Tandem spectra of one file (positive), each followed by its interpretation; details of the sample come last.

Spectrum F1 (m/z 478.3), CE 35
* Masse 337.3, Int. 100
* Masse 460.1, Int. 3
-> A weak lead: LPE 18:2, C23H44NO7P, [M+H]+. This scan alone may not settle the call. Estimated probability 0.67. Retention 2225 s.

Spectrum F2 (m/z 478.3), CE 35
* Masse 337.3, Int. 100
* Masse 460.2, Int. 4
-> A weak lead: LPE 18:2, C23H44NO7P, [M+H]+. This scan alone may not settle the call. Estimated probability 0.67. Retention 2226 s.

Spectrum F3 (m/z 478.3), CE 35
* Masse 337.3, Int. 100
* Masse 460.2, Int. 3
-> Ion formula probably C23H45NO7P+. This scan alone may not settle the call. Retention 2228 s.

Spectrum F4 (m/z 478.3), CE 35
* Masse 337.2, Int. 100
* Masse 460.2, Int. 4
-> Ion formula probably C23H45NO7P+. This scan alone may not settle the call. Retention 2229 s.

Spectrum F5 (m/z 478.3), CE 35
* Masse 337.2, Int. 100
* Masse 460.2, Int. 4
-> Ion formula probably C23H45NO7P+. This scan alone may not settle the call. Estimated probability 0.70. Retention 2231 s.

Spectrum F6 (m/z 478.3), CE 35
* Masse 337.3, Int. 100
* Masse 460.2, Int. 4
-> Ion formula probably C23H45NO7P+. Estimated probability 0.65. Retention 2233 s.

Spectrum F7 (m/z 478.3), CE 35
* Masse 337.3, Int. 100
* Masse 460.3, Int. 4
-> Ion formula probably C23H45NO7P+. This scan alone may not settle the call. Estimated probability 0.70. Retention 2234 s.

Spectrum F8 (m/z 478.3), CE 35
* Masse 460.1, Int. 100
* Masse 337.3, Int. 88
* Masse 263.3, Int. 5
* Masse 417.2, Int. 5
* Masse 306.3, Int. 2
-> Ion formula probably C23H45NO7P+. This scan alone may not settle the call. Retention 2270 s.

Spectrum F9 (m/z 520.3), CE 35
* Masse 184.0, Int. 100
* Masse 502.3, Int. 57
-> Ion formula probably C26H51NO7P+. This scan alone may not settle the call. Estimated probability 0.80. Retention 2321 s.

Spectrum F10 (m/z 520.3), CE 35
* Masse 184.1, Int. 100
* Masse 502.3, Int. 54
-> Ion formula probably C26H51NO7P+. This scan alone may not settle the call. Retention 2322 s.

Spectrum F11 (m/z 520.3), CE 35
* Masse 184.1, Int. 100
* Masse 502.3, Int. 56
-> Ion formula probably C26H51NO7P+. This scan alone may not settle the call. Retention 2323 s.

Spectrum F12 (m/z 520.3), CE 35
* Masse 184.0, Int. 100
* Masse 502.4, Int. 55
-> A weak lead: LPC 18:2, C26H50NO7P, [M+H]+. This scan alone may not settle the call. Estimated probability 0.65. Retention 2325 s.

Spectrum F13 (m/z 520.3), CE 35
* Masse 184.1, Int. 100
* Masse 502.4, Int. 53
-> A weak lead: LPC 18:2, C26H50NO7P, [M+H]+. This scan alone may not settle the call. Estimated probability 0.65. Retention 2326 s.

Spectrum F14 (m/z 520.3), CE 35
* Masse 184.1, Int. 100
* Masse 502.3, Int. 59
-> A weak lead: LPC 18:2, C26H50NO7P, [M+H]+. This scan alone may not settle the call. Estimated probability 0.65. Retention 2328 s.

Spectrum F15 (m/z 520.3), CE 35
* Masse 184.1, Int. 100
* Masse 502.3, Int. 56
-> A weak lead: LPC 18:2, C26H50NO7P, [M+H]+. This scan alone may not settle the call. Estimated probability 0.65. Retention 2329 s.

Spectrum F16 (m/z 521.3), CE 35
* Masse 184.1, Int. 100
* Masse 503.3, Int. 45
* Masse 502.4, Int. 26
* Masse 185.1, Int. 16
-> A weak lead: LPC 18:2, C26H50NO7P, [M+H]+. The selected precursor is its M+1 isotope peak. Estimated probability 0.63. Retention 2329 s.

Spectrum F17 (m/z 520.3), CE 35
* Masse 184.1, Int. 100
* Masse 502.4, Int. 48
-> Ion formula probably C26H51NO7P+. This scan alone may not settle the call. Retention 2331 s.

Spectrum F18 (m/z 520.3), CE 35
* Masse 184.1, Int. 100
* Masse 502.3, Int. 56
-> A weak lead: LPC 18:2, C26H50NO7P, [M+H]+. This scan alone may not settle the call. Estimated probability 0.67. Retention 2332 s.

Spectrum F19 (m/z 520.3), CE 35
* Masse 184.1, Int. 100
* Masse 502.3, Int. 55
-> A weak lead: LPC 18:2, C26H50NO7P, [M+H]+. This scan alone may not settle the call. Estimated probability 0.67. Retention 2334 s.

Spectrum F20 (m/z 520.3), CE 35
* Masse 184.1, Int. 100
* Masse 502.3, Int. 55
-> A weak lead: LPC 18:2, C26H50NO7P, [M+H]+. This scan alone may not settle the call. Estimated probability 0.65. Retention 2335 s.

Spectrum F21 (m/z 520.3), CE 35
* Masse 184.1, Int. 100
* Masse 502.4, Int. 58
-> Ion C26H51NO7P+, likely [M+H]+ of C26H50NO7P; structure open. Class: Glycerophospholipids. This scan alone may not settle the call. Estimated probability 0.73. Retention 2337 s.

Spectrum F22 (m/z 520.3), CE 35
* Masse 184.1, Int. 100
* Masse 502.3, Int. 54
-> Ion formula probably C26H51NO7P+. This scan alone may not settle the call. Retention 2339 s.

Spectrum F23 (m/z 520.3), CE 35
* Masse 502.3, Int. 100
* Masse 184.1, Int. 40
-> Ion formula probably C26H51NO7P+. This scan alone may not settle the call. Retention 2371 s.

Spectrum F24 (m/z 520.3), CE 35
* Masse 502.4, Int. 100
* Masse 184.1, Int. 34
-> Ion formula probably C26H51NO7P+. This scan alone may not settle the call. Retention 2372 s.

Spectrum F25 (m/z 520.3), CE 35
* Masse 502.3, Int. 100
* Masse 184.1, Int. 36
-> Ion formula probably C26H51NO7P+. This scan alone may not settle the call. Estimated probability 0.69. Retention 2376 s.

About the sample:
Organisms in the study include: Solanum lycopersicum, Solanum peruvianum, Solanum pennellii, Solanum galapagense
MS platform: LTQ-FT (Thermo Fisher Scientific)
Sample: organism: Solanum galapagense; tissue: fruit; cultivar: LA1408
Title: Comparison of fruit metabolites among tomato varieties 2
